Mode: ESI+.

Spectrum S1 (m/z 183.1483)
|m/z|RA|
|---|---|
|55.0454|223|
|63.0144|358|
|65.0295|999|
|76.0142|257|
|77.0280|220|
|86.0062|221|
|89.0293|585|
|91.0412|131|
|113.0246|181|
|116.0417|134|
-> Ion formula probably C10H19N2O+. A better scan would help confirm this. Much of the strong signal is not assigned to this ion. tR 1.2 min.

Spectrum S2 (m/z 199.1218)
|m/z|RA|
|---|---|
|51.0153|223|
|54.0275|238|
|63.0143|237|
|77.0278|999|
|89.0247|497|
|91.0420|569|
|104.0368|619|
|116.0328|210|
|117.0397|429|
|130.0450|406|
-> Composition C13H15N2+; not identified further. A better scan would help confirm this. Much of the strong signal is not assigned to this ion. tR 1.3 min.

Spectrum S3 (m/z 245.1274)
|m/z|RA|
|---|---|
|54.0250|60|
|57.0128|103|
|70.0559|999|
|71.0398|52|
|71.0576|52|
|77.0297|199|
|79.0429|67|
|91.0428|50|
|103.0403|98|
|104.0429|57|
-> Ion formula probably C14H17N2O2+. A better scan would help confirm this. Much of the strong signal is not assigned to this ion. tR 1.3 min.

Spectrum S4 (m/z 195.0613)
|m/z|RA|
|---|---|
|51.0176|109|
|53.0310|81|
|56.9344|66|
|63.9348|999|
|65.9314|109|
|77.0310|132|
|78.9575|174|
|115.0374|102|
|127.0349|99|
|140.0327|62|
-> Ion formula probably C8H12NaO4+. This ion alone may not settle the call. Much of the strong signal is not assigned to this ion. tR 1.3 min.

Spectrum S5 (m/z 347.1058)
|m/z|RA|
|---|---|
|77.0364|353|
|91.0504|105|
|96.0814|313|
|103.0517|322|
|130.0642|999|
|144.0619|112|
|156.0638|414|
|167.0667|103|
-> Low-mass fragments fit 96.0814 C6H10N+. Tentative formulas, best first: C11H20N2NaO9+ (100% of fragment height). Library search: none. tR 1.3 min.

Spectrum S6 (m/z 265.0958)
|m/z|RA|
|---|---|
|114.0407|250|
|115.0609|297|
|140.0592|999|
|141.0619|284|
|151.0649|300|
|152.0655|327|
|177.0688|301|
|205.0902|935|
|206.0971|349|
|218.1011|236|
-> Ion formula probably C16H13N2O2+. A better scan would help confirm this. tR 1.3 min.

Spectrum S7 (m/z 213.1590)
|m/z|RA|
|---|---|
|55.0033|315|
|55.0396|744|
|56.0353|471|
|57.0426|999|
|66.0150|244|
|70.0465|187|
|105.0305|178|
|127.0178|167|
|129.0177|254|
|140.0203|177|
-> Ion formula probably C11H21N2O2+. A better scan would help confirm this. Much of the strong signal is not assigned to this ion. tR 1.3 min.

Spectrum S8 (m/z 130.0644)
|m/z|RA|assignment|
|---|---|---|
|50.0029|419|C3N+ loss of C6H8|
|51.0110|999||
|52.0156|87||
|63.0074|199||
|73.9974|159||
|77.0193|125||
|97.9887|47||
-> Likely Quinoline, c1ccc2ncccc2c1 (C9H7N, [M+H]+). Estimated probability 0.74. tR 1.3 min.
Ranked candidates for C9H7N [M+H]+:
  Quinoline, c1ccc2ncccc2c1 (0.74)
  Isoquinoline, c1ccc2cnccc2c1 (0.06)
  other (0.20)

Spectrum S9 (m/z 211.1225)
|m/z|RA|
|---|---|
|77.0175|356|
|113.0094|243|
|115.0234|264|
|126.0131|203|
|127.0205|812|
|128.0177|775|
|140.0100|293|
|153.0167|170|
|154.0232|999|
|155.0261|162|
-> Composition C14H15N2+; not identified further. A better scan would help confirm this. Much of the strong signal is not assigned to this ion. tR 1.4 min.

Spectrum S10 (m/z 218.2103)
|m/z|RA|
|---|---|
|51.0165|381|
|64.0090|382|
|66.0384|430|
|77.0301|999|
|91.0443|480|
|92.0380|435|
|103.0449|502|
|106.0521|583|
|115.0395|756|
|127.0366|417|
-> Ion formula probably C12H28NO2+. A better scan would help confirm this. Much of the strong signal is not assigned to this ion. tR 1.4 min.

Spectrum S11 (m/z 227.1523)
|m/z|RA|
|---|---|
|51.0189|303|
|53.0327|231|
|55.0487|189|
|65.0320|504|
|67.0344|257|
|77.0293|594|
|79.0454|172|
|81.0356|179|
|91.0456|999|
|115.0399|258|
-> Ion formula probably C15H19N2+. A better scan would help confirm this. Much of the strong signal is not assigned to this ion. tR 1.4 min.

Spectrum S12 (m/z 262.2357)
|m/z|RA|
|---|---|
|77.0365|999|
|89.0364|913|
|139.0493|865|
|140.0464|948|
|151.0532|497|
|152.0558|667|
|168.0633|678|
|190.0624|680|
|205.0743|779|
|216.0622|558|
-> Ion formula probably C14H32NO3+. A better scan would help confirm this. Much of the strong signal is not assigned to this ion. tR 1.4 min.

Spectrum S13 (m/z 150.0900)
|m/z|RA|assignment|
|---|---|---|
|50.0141|182||
|51.0226|999|C4H3+ loss of C5H9NO|
|52.0277|307||
|53.0381|660|C4H5+ loss of C5H7NO|
|63.0207|310||
|65.0392|205|C5H5+ loss of C4H7NO|
|67.0398|384||
|77.0381|347|C6H5+ loss of C3H7NO|
|80.0465|613||
|94.0617|176||
-> Composition C9H12NO+; not identified further. A better scan would help confirm this. Estimated probability 0.97. tR 1.4 min.

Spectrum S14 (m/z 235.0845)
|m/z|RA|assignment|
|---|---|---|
|63.0217|347||
|65.0371|999||
|77.0379|510|C6H5+|
|89.0357|397||
|91.0532|318|C7H7+|
|115.0529|481||
|151.0518|685||
|177.0513|339||
|178.0641|418|C13H8N+ loss of H4NNaO|
|205.0743|645|C12H10N2Na+ loss of CH2O|
-> [M+Na]+ of C13H12N2O; best candidate, uncertain: 1,3-Diphenylurea, O=C(Nc1ccccc1)Nc1ccccc1. Estimated probability 0.57. tR 1.5 min.
Ranked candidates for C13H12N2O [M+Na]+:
  1,3-Diphenylurea, O=C(Nc1ccccc1)Nc1ccccc1 (0.57)
  2-[(E)-(phenylhydrazinylidene)methyl]phenol, Oc1ccccc1C=NNc1ccccc1 (0.16)
  other (0.27)

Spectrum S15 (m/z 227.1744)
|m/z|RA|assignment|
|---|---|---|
|51.0213|258|C4H3+|
|56.0477|270|C3H6N+|
|57.0560|258||
|65.0384|362|C5H5+|
|68.0482|133|C4H6N+|
|77.0372|999|C6H5+|
|85.0403|137|C3H5N2O+|
|89.0368|402|C7H5+|
|91.0546|272|C7H7+|
|117.0576|176||
-> Ion formula probably C12H23N2O2+. A better scan would help confirm this. Estimated probability 0.70. tR 1.5 min.
Ranked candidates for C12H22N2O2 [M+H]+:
  1-N,2-N-bis(prop-2-enoxy)cyclohexane-1,2-diamine, C=CCONC1CCCCC1NOCC=C (0.10)
  CC(=NOCC(O)CNC(C)(C)C)C1C=C1 (in silico) (0.08)
  other (0.82)

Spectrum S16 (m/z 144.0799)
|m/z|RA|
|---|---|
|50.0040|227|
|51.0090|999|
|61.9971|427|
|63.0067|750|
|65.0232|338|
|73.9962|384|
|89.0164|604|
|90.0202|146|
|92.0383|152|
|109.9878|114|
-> Composition C10H10N+; not identified further. A better scan would help confirm this. Much of the strong signal is not assigned to this ion. tR 1.5 min.

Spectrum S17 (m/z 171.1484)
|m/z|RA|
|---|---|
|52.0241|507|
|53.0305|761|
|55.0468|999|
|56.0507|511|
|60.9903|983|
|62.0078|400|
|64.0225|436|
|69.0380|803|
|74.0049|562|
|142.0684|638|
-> Ion formula probably C9H19N2O+. A better scan would help confirm this. Much of the strong signal is not assigned to this ion. tR 1.6 min.

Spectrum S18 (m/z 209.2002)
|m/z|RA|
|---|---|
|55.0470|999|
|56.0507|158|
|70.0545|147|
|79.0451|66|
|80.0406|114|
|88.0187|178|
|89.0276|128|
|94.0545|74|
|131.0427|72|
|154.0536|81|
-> Ion formula probably C13H25N2+. A better scan would help confirm this. Much of the strong signal is not assigned to this ion. tR 1.6 min.

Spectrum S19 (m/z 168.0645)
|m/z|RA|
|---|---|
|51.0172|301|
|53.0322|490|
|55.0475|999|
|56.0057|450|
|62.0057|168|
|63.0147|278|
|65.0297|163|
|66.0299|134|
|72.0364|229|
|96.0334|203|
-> Ion formula probably C8H10NO3+. A better scan would help confirm this. Much of the strong signal is not assigned to this ion. tR 1.6 min.

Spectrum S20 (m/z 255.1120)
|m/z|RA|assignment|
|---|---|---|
|53.0374|674|C4H5+|
|65.0377|550|C5H5+|
|70.0640|765|C4H8N+|
|77.0377|999|C6H5+|
|89.0371|460|C7H5+|
|91.0517|625||
|115.0538|551|C9H7+|
|126.0423|524||
|127.0505|555|C5H7N2O2+|
|143.0714|552||
-> Ion formula probably C15H15N2O2+. Estimated probability 0.75. tR 1.6 min.

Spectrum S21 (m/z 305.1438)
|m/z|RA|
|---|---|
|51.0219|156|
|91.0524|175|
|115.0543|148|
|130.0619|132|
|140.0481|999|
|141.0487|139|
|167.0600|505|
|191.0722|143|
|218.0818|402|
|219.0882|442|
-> Low-mass fragments fit 115.0543 C9H7+. Formula: undetermined. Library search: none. tR 1.7 min.

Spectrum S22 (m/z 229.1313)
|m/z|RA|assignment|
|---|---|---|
|51.0232|343|C4H3+|
|53.0379|179|C4H5+|
|54.0326|317|C3H4N+|
|55.0143|238||
|71.0587|196|C3H7N2+|
|77.0373|999|C6H5+|
|78.0416|200||
|80.0471|341||
|91.0538|507|C7H7+|
|117.0568|238||
-> C14H17N2O+; most likely C14H16N2O as [M+H]+. No structure assigned. A better scan would help confirm this. Estimated probability 0.75. tR 1.7 min.
Ranked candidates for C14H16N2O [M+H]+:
  1-(3-cyclopropylimidazol-4-yl)-2-phenylethanol, OC(Cc1ccccc1)c1cncn1C1CC1 (0.10)
  other (0.90)

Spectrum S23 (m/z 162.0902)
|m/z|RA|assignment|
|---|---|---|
|51.0218|999|C4H3+|
|63.0229|209|C5H3+ loss of C5H9NO|
|65.0368|244|C5H5+ loss of C5H7NO|
|68.9773|142||
|77.0387|524|C6H5+ loss of C4H7NO|
|80.0460|369||
|80.0573|125||
|89.0382|131|C7H5+ loss of C3H7NO|
|115.0503|124||
|117.0579|145||
-> C10H12NO+; most likely C10H11NO as [M+H]+. No structure assigned. Estimated probability 0.84. tR 1.7 min.

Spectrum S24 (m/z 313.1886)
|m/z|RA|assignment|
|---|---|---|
|55.0406|339||
|65.0391|350|C5H5+|
|77.0370|610|C6H5+|
|117.0543|418||
|130.0618|999||
|142.0616|276||
|144.0421|330||
|157.0757|365|C10H9N2+|
|158.0820|394||
|185.0688|685|C11H9N2O+|
-> Ion formula probably C19H25N2O2+. Estimated probability 0.84. tR 1.7 min.

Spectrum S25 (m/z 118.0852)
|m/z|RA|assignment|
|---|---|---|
|50.0142|999||
|51.0224|689|C4H3+ loss of CH9NO2|
|58.0634|596|C3H8N+ loss of C2H4O2|
|61.0055|182||
|62.0146|97||
|62.9250|192||
|63.0230|262||
|65.0365|144||
|75.0212|83||
|90.9056|130||
-> Ion formula probably C5H12NO2+. Estimated probability 0.67. tR 1.7 min.

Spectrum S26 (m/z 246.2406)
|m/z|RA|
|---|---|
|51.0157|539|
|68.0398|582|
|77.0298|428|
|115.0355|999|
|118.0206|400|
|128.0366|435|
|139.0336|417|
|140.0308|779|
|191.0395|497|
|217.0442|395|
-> Ion formula probably C14H32NO2+. A better scan would help confirm this. Much of the strong signal is not assigned to this ion. tR 1.7 min.

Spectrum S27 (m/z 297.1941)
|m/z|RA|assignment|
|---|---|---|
|51.0222|524|C4H3+|
|65.0400|289|C5H5+|
|77.0382|999|C6H5+|
|81.0565|340||
|89.0364|306||
|91.0527|870|C7H7+|
|103.0500|411||
|115.0533|492|C9H7+|
|139.0498|559||
|167.0727|800||
-> C19H25N2O+; most likely C19H24N2O as [M+H]+. No structure assigned. A better scan would help confirm this. Estimated probability 0.71. tR 1.7 min.

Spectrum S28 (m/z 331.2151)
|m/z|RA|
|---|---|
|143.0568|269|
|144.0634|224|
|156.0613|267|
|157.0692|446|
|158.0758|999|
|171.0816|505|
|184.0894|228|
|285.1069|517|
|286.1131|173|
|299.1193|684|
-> Ion formula probably C23H27N2+. A better scan would help confirm this. Much of the strong signal is not assigned to this ion. tR 1.8 min.

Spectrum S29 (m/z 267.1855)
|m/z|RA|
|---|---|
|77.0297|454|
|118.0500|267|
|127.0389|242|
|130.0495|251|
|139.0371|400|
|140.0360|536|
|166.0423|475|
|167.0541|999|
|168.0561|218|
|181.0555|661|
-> Ion formula probably C18H23N2+. A better scan would help confirm this. Much of the strong signal is not assigned to this ion. tR 1.8 min.

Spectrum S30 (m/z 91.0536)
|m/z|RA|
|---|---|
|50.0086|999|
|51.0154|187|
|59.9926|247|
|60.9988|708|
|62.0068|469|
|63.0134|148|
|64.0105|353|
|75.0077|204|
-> Ion formula probably C7H7+. A better scan would help confirm this. Much of the strong signal is not assigned to this ion. tR 1.8 min.

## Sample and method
Species: Antarctic bacteria
MS platform: Agilent QTOF
Study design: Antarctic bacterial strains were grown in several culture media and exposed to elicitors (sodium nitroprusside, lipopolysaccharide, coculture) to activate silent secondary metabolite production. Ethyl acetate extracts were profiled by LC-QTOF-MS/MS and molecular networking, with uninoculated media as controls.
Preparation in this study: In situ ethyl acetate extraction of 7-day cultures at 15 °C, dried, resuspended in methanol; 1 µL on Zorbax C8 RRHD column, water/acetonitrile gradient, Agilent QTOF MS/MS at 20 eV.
This injection: treatment: sodium nitroprusside (SNP); medium: YES
Dataset: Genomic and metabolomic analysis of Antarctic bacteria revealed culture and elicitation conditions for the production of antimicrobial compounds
Tags: Metabolome, Antarctic, Bacteria
MassIVE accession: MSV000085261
